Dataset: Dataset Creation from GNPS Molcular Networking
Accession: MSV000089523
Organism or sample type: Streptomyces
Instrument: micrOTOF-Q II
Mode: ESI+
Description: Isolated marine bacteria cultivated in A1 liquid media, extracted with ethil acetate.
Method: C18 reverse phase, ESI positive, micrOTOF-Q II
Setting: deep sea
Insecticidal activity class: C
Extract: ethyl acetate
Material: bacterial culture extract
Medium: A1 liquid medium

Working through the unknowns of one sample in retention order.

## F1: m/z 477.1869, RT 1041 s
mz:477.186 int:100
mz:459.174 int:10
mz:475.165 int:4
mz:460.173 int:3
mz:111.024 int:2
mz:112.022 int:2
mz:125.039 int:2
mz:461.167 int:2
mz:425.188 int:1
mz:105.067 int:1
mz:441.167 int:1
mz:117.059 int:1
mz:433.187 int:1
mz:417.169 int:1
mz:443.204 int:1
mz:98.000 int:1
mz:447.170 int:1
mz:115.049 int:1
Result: Losses from the precursor: H2O to 459.174. No formula scored well. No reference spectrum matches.

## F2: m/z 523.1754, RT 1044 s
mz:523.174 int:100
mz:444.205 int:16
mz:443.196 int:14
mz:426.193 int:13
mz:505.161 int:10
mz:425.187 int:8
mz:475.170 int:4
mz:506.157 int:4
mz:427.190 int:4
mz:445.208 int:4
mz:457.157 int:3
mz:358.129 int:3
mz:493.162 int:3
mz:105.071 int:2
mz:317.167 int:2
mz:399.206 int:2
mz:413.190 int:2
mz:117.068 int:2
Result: Losses from the precursor: H2O to 505.161, CH2O to 493.162, CH4S to 475.170. No formula scored well. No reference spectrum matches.

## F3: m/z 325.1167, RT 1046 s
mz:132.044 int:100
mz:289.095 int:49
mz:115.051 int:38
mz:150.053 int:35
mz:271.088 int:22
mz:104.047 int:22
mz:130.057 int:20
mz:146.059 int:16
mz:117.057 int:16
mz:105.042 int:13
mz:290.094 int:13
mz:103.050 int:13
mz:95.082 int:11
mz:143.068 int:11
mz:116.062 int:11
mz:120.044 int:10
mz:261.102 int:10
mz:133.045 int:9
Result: Losses from the precursor: 2 H2O to 289.095. Candidate ion formulas, none certain: C18H17N2O4+ (83% of fragment height); C10H21N4O6S+ (89% of fragment height). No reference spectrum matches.
